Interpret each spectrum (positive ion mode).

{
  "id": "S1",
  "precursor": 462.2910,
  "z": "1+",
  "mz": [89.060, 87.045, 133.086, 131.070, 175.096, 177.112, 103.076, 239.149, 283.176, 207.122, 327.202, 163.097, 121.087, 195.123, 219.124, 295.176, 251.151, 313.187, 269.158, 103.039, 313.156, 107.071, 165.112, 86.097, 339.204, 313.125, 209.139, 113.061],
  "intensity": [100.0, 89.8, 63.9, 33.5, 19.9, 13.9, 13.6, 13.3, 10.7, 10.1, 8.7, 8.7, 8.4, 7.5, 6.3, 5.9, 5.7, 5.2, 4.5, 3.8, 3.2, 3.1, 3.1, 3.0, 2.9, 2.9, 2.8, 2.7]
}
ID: Tentatively OCCOCCOCCOCCOCCOCCOCCOCCOCCOCO or a related isomer (C19H40O11, [M+NH4]+). (p = 0.51). RT = 240 s.
Peaks:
  327.202 = C14H31O8+ (loss of C5H13NO3)
  313.187 = C13H29O8+ (loss of C6H15NO3)
  283.176 = C12H27O7+ (loss of C7H17NO4)
  239.149 = C10H23O6+
  219.124 = C10H19O5+
  207.122 = C9H19O5+
  195.123 = C8H19O5+
  177.112 = C8H17O4+
  175.096 = C8H15O4+
  163.097 = C7H15O4+
  133.086 = C6H13O3+
  131.070 = C6H11O3+
  121.087 = C5H13O3+
  103.076 = C5H11O2+
  89.060 = C4H9O2+
  87.045 = C4H7O2+

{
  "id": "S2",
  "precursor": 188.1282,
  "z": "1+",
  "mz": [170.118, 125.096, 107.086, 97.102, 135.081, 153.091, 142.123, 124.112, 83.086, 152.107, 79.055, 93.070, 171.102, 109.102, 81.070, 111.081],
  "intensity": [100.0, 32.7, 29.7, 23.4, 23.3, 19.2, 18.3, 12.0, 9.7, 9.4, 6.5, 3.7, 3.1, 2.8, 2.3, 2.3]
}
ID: [M+H]+ of C9H17NO3; best candidate, uncertain: 9-amino-9-oxononanoic acid, NC(=O)CCCCCCCC(=O)O. (p = 0.53). RT = 243 s.
Peaks:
  170.118 = C9H16NO2+ (loss of H2O)
  153.091 = C9H13O2+ (loss of H2O + NH3)
  152.107 = C9H14NO+ (loss of 2 H2O)
  142.123 = C8H16NO+ (loss of CH2O2)
  135.081 = C9H11O+ (loss of 2 H2O + NH3)
  125.096 = C8H13O+ (loss of CH5NO2)
  124.112 = C8H14N+ (loss of CH2O2 + H2O)
  107.086 = C8H11+ (loss of CH7NO3)
  97.102 = C7H13+ (loss of C2H5NO3)
  83.086 = C6H11+ (loss of C3H7NO3)
  79.055 = C6H7+ (loss of C3H11NO3)
Possible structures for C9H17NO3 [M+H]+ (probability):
  9-amino-9-oxononanoic acid, NC(=O)CCCCCCCC(=O)O, p=53%
  8-amino-7-oxononanoic acid, CC(N)C(=O)CCCCCC(=O)O, p=7%
  8-amino-2-methyl-8-oxooctanoic acid, CC(CCCCCC(N)=O)C(=O)O, p=5%
  none of these, p=35%

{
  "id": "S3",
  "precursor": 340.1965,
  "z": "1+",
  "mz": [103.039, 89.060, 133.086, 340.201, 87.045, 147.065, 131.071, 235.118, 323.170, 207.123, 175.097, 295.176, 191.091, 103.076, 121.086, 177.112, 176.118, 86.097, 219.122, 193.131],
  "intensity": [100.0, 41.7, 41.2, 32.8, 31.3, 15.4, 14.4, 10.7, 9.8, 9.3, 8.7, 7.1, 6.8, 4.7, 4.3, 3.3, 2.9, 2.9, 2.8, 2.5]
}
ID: [M+NH4]+ of C14H26O8; best candidate, uncertain: 1,4,7,10,13,16,19-heptaoxacyclohenicosan-2-one, O=C1COCCOCCOCCOCCOCCOCCO1. (p = 0.64). RT = 245 s.
Peaks:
  340.201 = C14H30NO8+ (precursor)
  323.170 = C14H27O8+ (loss of NH3)
  295.176 = C13H27O7+ (loss of CH3NO)
  235.118 = C10H19O6+ (loss of C4H11NO2)
  207.123 = C9H19O5+ (loss of C5H11NO3)
  191.091 = C8H15O5+ (loss of C6H15NO3)
  175.097 = C8H15O4+ (loss of C6H15NO4)
  147.065 = C6H11O4+ (loss of C8H19NO4)
  133.086 = C6H13O3+
  131.071 = C6H11O3+
  121.086 = C5H13O3+
  103.076 = C5H11O2+
  103.039 = C4H7O3+
  89.060 = C4H9O2+
  87.045 = C4H7O2+
Possible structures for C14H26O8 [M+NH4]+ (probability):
  1,4,7,10,13,16,19-heptaoxacyclohenicosan-2-one, O=C1COCCOCCOCCOCCOCCOCCO1, p=64%
  none of these, p=36%

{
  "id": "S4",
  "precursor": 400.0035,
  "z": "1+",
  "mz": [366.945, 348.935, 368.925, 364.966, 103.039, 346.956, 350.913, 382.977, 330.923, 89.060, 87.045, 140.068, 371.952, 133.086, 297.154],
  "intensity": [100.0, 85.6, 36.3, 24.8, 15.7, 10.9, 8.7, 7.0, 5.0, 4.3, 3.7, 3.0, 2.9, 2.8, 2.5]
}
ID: Likely inorganic or metal-containing ion. (p = 0.80). RT = 248 s

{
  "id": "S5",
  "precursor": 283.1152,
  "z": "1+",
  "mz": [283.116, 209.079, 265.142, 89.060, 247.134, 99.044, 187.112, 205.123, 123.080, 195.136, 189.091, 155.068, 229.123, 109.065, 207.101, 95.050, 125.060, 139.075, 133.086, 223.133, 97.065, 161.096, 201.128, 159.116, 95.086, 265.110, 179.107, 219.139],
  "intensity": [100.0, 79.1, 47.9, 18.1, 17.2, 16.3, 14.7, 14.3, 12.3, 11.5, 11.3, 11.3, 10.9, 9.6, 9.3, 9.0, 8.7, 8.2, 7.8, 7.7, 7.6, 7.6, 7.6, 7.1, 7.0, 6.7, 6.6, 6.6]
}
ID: Tentative composition C12H20NaO6+. (p = 0.87). RT = 248 s.
Peaks:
  283.116 = C12H20NaO6+ (precursor)
  209.079 = C9H14NaO4+ (loss of C3H6O2)
  207.101 = C12H15O3+ (loss of H5NaO3)
  195.136 = C10H20NaO2+ (loss of C2O4)
  189.091 = C12H13O2+ (loss of H7NaO4)
  179.107 = C11H15O2+ (loss of CH5NaO4)
  161.096 = C11H13O+ (loss of CH7NaO5)
  155.068 = C6H12NaO3+ (loss of C6H8O3)
  139.075 = C8H11O2+ (loss of C4H9NaO4)
  133.086 = C6H13O3+ (loss of C6H7NaO3)
  125.060 = C7H9O2+ (loss of C5H11NaO4)
  123.080 = C8H11O+ (loss of C4H9NaO5)
  109.065 = C7H9O+ (loss of C5H11NaO5)
  99.044 = C5H7O2+ (loss of C7H13NaO4)
  97.065 = C6H9O+ (loss of C6H11NaO5)
  95.086 = C7H11+ (loss of C5H9NaO6)
  95.050 = C6H7O+ (loss of C6H13NaO5)
  89.060 = C4H9O2+ (loss of C8H11NaO4)
Possible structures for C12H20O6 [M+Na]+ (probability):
  1,2,3-tripropanoylglycerol, CCC(=O)OCC(COC(=O)CC)OC(=O)CC, p=32%
  1-[2,3-bis(2-oxopropoxy)propoxy]propan-2-one, CC(=O)COCC(COCC(C)=O)OCC(C)=O, p=17%
  none of these, p=51%

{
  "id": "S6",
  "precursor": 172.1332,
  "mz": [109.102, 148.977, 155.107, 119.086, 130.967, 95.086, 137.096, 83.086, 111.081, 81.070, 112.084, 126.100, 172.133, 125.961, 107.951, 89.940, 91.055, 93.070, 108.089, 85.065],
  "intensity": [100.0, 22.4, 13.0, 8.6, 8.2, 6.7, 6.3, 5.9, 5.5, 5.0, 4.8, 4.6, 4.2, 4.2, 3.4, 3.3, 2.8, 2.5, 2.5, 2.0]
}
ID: Likely formula C9H14O2 ([M+NH4]+, ion C9H18NO2+). (p = 0.81). RT = 252 s.
Peaks:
  172.133 = C9H18NO2+ (precursor)
  155.107 = C9H15O2+ (loss of NH3)
  137.096 = C9H13O+ (loss of H2O + NH3)
  119.086 = C9H11+ (loss of 2 H2O + NH3)
  111.081 = C7H11O+ (loss of C2H7NO)
  109.102 = C8H13+ (loss of CH5NO2)
  95.086 = C7H11+ (loss of C2H7NO2)
  83.086 = C6H11+ (loss of C3H7NO2)
  81.070 = C6H9+ (loss of C3H9NO2)

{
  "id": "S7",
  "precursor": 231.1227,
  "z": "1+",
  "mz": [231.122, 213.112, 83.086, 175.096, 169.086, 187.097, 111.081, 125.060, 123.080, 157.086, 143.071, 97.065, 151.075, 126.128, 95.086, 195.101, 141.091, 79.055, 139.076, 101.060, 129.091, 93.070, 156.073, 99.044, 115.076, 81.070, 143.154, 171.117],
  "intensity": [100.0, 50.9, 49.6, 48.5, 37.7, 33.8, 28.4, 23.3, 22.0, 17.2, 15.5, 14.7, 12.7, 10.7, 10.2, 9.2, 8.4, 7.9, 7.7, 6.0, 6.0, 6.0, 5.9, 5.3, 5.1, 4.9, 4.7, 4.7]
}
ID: Tentatively the lipid MG 8:1;O2 (C11H20O6, [M+H-H2O]+). (p = 0.71). RT = 253 s.
Peaks:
  231.122 = C11H19O5+ (precursor)
  213.112 = C11H17O4+ (loss of H2O)
  195.101 = C11H15O3+ (loss of 2 H2O)
  187.097 = C9H15O4+ (loss of C2H4O)
  175.096 = C8H15O4+ (loss of C3H4O)
  169.086 = C9H13O3+ (loss of C2H6O2)
  157.086 = C8H13O3+ (loss of C3H6O2)
  151.075 = C9H11O2+ (loss of C2H8O3)
  143.071 = C7H11O3+ (loss of C4H8O2)
  141.091 = C8H13O2+ (loss of C3H6O3)
  139.076 = C8H11O2+ (loss of C3H8O3)
  129.091 = C7H13O2+ (loss of C4H6O3)
  125.060 = C7H9O2+ (loss of C4H10O3)
  123.080 = C8H11O+ (loss of C3H8O4)
  115.076 = C6H11O2+ (loss of C5H8O3)
  111.081 = C7H11O+ (loss of C4H8O4)
  101.060 = C5H9O2+ (loss of C6H10O3)
  99.044 = C5H7O2+ (loss of C6H12O3)
  97.065 = C6H9O+ (loss of C5H10O4)
  95.086 = C7H11+ (loss of C4H8O5)
  93.070 = C7H9+ (loss of C4H10O5)
  83.086 = C6H11+ (loss of C5H8O5)
  81.070 = C6H9+ (loss of C5H10O5)
  79.055 = C6H7+ (loss of C5H12O5)

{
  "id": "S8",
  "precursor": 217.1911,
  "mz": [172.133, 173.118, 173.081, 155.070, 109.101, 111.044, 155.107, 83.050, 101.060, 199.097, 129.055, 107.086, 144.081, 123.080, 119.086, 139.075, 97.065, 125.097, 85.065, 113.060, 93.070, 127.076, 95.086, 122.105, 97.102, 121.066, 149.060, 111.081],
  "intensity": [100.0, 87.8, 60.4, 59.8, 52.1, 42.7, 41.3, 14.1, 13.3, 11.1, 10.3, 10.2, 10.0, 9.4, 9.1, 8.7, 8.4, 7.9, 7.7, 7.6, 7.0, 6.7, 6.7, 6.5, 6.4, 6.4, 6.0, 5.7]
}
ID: Possibly a dimer of the ion at 109.101. Precursor loses C2H7N to 172.133. Small ions: 172.133 C9H18NO2+, 109.101 C8H13+, 101.060 C5H9O2+, 97.102 C7H13+, 85.065 C5H9O+. RT = 254 s

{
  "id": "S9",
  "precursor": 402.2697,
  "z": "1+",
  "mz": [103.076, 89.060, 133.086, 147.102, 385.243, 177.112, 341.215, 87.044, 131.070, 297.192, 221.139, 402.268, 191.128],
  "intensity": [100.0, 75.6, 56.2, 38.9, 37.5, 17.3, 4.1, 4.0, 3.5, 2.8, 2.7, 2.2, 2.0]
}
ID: Likely COCCOCCOCCOCCOCCOCCOCCOCCO (C17H36O9, [M+NH4]+). Likely class: Organooxygen compounds. (p = 0.77). RT = 254 s.
Peaks:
  402.268 = C17H40NO9+ (precursor)
  385.243 = C17H37O9+ (loss of NH3)
  177.112 = C8H17O4+
  147.102 = C7H15O3+ (piece *CCOCCOCCOC)
  133.086 = C6H13O3+
  103.076 = C5H11O2+ (piece *CCOCCOC)
  89.060 = C4H9O2+
  87.044 = C4H7O2+
Possible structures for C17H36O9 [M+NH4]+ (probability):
  COCCOCCOCCOCCOCCOCCOCCOCCO, p=77%
  none of these, p=23%

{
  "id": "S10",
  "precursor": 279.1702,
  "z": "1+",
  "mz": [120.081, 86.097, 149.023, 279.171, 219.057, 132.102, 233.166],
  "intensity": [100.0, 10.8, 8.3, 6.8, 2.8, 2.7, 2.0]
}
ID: Tentatively H-Phe-Leu-OH, CC(C)CC(NC(=O)C(N)Cc1ccccc1)C(=O)O or a related isomer (C15H22N2O3, [M+H]+). (p = 0.54). RT = 255 s.
Peaks:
  279.171 = C15H23N2O3+ (precursor)
  149.023 = C8H5O3+ (loss of C7H18N2)
  120.081 = C8H10N+ (loss of C7H13NO3)
  86.097 = C5H12N+ (loss of C10H11NO3)

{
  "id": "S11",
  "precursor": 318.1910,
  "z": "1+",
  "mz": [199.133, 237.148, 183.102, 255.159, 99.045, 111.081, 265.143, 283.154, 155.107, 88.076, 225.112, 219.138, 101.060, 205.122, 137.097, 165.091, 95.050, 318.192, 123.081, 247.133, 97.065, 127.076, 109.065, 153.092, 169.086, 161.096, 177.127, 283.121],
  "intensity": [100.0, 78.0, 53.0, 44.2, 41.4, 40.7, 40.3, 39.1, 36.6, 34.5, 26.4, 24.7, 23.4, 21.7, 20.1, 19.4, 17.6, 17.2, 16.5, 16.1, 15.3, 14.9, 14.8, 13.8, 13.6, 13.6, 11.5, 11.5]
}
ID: Tentative composition C15H28NO6+. (p = 0.84). RT = 256 s.
Peaks:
  318.192 = C15H28NO6+ (precursor)
  283.154 = C15H23O5+ (loss of H2O + NH3)
  265.143 = C15H21O4+ (loss of 2 H2O + NH3)
  255.159 = C14H23O4+ (loss of CH5NO2)
  247.133 = C15H19O3+ (loss of H9NO3)
  237.148 = C14H21O3+ (loss of CH7NO3)
  225.112 = C12H17O4+ (loss of C3H11NO2)
  219.138 = C14H19O2+ (loss of CH9NO4)
  205.122 = C13H17O2+ (loss of C2H11NO4)
  199.133 = C11H19O3+ (loss of C4H9NO3)
  183.102 = C10H15O3+ (loss of C5H13NO3)
  177.127 = C12H17O+ (loss of C3H11NO5)
  169.086 = C9H13O3+ (loss of C6H15NO3)
  165.091 = C10H13O2+ (loss of C5H15NO4)
  161.096 = C11H13O+ (loss of C4H15NO5)
  155.107 = C9H15O2+ (loss of C6H13NO4)
  153.092 = C9H13O2+ (loss of C6H15NO4)
  137.097 = C9H13O+ (loss of C6H15NO5)
  127.076 = C7H11O2+ (loss of C8H17NO4)
  123.081 = C8H11O+ (loss of C7H17NO5)
  111.081 = C7H11O+
  109.065 = C7H9O+
  101.060 = C5H9O2+
  99.045 = C5H7O2+
  97.065 = C6H9O+
  95.050 = C6H7O+
  88.076 = C4H10NO+

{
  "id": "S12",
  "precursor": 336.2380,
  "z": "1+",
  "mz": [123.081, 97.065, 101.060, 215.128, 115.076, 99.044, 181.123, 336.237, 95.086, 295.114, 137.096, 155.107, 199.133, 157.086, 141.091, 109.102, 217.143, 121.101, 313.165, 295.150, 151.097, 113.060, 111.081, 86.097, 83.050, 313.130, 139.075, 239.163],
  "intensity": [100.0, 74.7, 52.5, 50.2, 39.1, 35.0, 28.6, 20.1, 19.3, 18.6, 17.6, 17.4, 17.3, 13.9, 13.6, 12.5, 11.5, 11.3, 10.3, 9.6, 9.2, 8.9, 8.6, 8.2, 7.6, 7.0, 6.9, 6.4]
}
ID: Likely formula C16H30O6 ([M+NH4]+, ion C16H34NO6+). (p = 0.75). RT = 258 s.
Peaks:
  336.237 = C16H34NO6+ (precursor)
  217.143 = C11H21O4+ (loss of C5H13NO2)
  181.123 = C11H17O2+ (loss of C5H17NO4)
  157.086 = C8H13O3+ (loss of C8H21NO3)
  155.107 = C9H15O2+ (loss of C7H19NO4)
  151.097 = C6H15O4+ (loss of C10H19NO2)
  141.091 = C8H13O2+ (loss of C8H21NO4)
  139.075 = C8H11O2+ (loss of C8H23NO4)
  137.096 = C9H13O+ (loss of C7H21NO5)
  123.081 = C8H11O+
  121.101 = C9H13+
  115.076 = C6H11O2+
  113.060 = C6H9O2+
  111.081 = C7H11O+
  109.102 = C8H13+
  101.060 = C5H9O2+
  99.044 = C5H7O2+
  97.065 = C6H9O+
  95.086 = C7H11+
  83.050 = C5H7O+

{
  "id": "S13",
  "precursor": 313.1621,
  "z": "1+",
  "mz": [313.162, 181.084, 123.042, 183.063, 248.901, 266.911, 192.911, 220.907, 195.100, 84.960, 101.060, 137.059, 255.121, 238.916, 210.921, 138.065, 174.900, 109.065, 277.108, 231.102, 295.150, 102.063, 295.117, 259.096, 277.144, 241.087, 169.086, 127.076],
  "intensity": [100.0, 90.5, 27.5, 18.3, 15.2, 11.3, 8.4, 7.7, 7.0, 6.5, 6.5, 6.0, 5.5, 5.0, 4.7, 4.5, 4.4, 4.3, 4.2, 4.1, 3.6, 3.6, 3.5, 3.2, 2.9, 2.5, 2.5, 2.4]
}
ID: Likely formula C14H26O6 ([M+Na]+, ion C14H26NaO6+). (p = 0.73). RT = 258 s.
Peaks:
  313.162 = C14H26NaO6+ (precursor)
  255.121 = C11H20NaO5+ (loss of C3H6O)
  195.100 = C9H16NaO3+ (loss of C5H10O3)
  183.063 = C7H12NaO4+ (loss of C7H14O2)
  181.084 = C8H14NaO3+ (loss of C6H12O3)
  123.042 = C5H8NaO2+ (loss of C9H18O4)
  109.065 = C7H9O+
  101.060 = C5H9O2+

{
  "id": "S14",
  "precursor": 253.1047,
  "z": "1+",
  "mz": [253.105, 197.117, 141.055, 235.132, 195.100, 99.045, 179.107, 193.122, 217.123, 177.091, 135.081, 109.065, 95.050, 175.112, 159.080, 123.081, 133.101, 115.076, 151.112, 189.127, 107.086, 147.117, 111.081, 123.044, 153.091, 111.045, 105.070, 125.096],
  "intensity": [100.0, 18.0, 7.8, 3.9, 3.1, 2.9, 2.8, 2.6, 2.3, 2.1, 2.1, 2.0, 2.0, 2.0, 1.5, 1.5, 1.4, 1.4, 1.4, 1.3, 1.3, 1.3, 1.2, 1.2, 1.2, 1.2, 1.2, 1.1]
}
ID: Tentative composition C11H18NaO5+. Another ion of the same compound would help confirm this. (p = 0.53). RT = 258 s.
Peaks:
  253.105 = C11H18NaO5+ (precursor)
  195.100 = C9H16NaO3+ (loss of C2H2O2)
  179.107 = C11H15O2+ (loss of H3NaO3)
  177.091 = C11H13O2+ (loss of H5NaO3)
  159.080 = C11H11O+ (loss of H7NaO4)
  153.091 = C9H13O2+ (loss of C2H5NaO3)
  151.112 = C10H15O+ (loss of CH3NaO4)
  141.055 = C7H9O3+ (loss of C4H9NaO2)
  135.081 = C9H11O+ (loss of C2H7NaO4)
  133.101 = C10H13+ (loss of CH5NaO5)
  125.096 = C8H13O+ (loss of C3H5NaO4)
  123.081 = C8H11O+ (loss of C3H7NaO4)
  123.044 = C7H7O2+ (loss of C4H11NaO3)
  115.076 = C6H11O2+ (loss of C5H7NaO3)
  111.081 = C7H11O+ (loss of C4H7NaO4)
  111.045 = C6H7O2+ (loss of C5H11NaO3)
  109.065 = C7H9O+ (loss of C4H9NaO4)
  107.086 = C8H11+ (loss of C3H7NaO5)
  105.070 = C8H9+ (loss of C3H9NaO5)
  99.045 = C5H7O2+ (loss of C6H11NaO3)
  95.050 = C6H7O+ (loss of C5H11NaO4)

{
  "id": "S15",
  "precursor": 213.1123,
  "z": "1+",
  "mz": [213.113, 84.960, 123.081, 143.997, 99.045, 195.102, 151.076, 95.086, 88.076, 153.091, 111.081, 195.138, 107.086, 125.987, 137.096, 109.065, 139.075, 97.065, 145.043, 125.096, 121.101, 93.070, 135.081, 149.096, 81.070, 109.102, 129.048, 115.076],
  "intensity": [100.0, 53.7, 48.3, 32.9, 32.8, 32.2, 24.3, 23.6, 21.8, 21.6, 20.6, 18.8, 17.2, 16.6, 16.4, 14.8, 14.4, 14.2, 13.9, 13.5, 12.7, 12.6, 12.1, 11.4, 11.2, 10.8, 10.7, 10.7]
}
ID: Ion formula C11H17O4+; adduct and structure open. (p = 0.97). RT = 260 s.
Peaks:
  213.113 = C11H17O4+ (precursor)
  195.102 = C11H15O3+ (loss of H2O)
  153.091 = C9H13O2+ (loss of C2H4O2)
  151.076 = C9H11O2+ (loss of C2H6O2)
  149.096 = C10H13O+ (loss of CH2O2 + H2O)
  139.075 = C8H11O2+ (loss of C3H6O2)
  137.096 = C9H13O+ (loss of C2H4O3)
  135.081 = C9H11O+ (loss of C2H6O3)
  125.096 = C8H13O+ (loss of C3H4O3)
  123.081 = C8H11O+ (loss of C3H6O3)
  121.101 = C9H13+ (loss of C2H4O4)
  115.076 = C6H11O2+ (loss of C5H6O2)
  111.081 = C7H11O+ (loss of C4H6O3)
  109.102 = C8H13+ (loss of C3H4O4)
  109.065 = C7H9O+ (loss of C4H8O3)
  107.086 = C8H11+ (loss of C3H6O4)
  99.045 = C5H7O2+ (loss of C6H10O2)
  97.065 = C6H9O+ (loss of C5H8O3)
  95.086 = C7H11+ (loss of C4H6O4)
  93.070 = C7H9+ (loss of C4H8O4)
  81.070 = C6H9+ (loss of C5H8O4)

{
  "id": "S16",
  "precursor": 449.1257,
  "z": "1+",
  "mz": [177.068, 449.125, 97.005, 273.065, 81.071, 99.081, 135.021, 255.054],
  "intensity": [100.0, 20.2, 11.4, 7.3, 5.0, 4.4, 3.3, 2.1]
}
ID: [M+H]+ of C15H31O9P3; best candidate, uncertain: CCC1(COP(C)(=O)OCC2(CC)COP(C)(=O)OC2)COP(C)(=O)OC1. (p = 0.68). RT = 261 s.
Peaks:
  449.125 = C15H32O9P3+ (precursor)
  273.065 = C8H19O6P2+ (loss of C7H13O3P)
  177.068 = C7H14O3P+
  99.081 = C6H11O+
  97.005 = CH6O3P+
  81.071 = C6H9+
Possible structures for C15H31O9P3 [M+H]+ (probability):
  CCC1(COP(C)(=O)OCC2(CC)COP(C)(=O)OC2)COP(C)(=O)OC1, p=68%
  none of these, p=32%

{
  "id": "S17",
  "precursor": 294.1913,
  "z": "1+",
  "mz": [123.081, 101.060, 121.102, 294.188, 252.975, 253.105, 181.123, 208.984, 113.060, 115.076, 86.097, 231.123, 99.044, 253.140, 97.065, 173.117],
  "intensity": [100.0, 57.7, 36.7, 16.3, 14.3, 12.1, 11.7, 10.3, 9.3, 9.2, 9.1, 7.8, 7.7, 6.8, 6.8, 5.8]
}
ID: Tentative composition C13H28NO6+. The call may need more than this one scan. (p = 0.71). RT = 262 s.
Peaks:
  231.123 = C11H19O5+ (loss of C2H9NO)
  181.123 = C11H17O2+ (loss of C2H11NO4)
  173.117 = C9H17O3+ (loss of C4H11NO3)
  123.081 = C8H11O+ (loss of C5H17NO5)
  121.102 = C9H13+ (loss of C4H15NO6)
  115.076 = C6H11O2+ (loss of C7H17NO4)
  113.060 = C6H9O2+ (loss of C7H19NO4)
  101.060 = C5H9O2+ (loss of C8H19NO4)
  99.044 = C5H7O2+ (loss of C8H21NO4)
  97.065 = C6H9O+ (loss of C7H19NO5)

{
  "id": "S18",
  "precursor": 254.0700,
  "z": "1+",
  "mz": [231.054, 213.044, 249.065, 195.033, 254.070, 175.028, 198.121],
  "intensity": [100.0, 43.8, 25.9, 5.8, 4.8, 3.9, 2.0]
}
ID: Likely metal adduct ion. (p = 0.73). RT = 263 s

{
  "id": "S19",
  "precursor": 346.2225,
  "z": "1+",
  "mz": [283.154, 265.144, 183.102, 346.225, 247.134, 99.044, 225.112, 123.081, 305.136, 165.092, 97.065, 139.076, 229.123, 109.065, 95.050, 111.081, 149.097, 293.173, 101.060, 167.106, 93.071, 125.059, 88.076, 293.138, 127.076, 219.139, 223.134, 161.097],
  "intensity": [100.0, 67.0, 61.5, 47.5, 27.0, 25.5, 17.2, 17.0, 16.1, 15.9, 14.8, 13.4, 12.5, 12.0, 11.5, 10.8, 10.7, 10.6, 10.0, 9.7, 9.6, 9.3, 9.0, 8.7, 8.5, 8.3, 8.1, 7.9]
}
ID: Likely formula C17H28O6 ([M+NH4]+, ion C17H32NO6+). (p = 0.90). RT = 264 s.
Peaks:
  346.225 = C17H32NO6+ (precursor)
  265.144 = C15H21O4+ (loss of C2H11NO2)
  247.134 = C15H19O3+ (loss of C2H13NO3)
  229.123 = C15H17O2+ (loss of C2H15NO4)
  219.139 = C14H19O2+ (loss of C3H13NO4)
  183.102 = C10H15O3+ (loss of C7H17NO3)
  167.106 = C10H15O2+ (loss of C7H17NO4)
  165.092 = C10H13O2+ (loss of C7H19NO4)
  161.097 = C11H13O+ (loss of C6H19NO5)
  149.097 = C10H13O+ (loss of C7H19NO5)
  139.076 = C8H11O2+
  127.076 = C7H11O2+
  125.059 = C7H9O2+
  123.081 = C8H11O+
  111.081 = C7H11O+
  109.065 = C7H9O+
  101.060 = C5H9O2+
  99.044 = C5H7O2+
  97.065 = C6H9O+
  95.050 = C6H7O+
  93.071 = C7H9+

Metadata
Organism: Pseudo-nitzschia delicatissima
Acquired on: Q Exactive
Sample: method: Q Exactive, positive mode, top5 DDA; material: cell extract; extract: 20% methanol
Dataset: Pseudonitzschia Cell Extracts 191228
Accession: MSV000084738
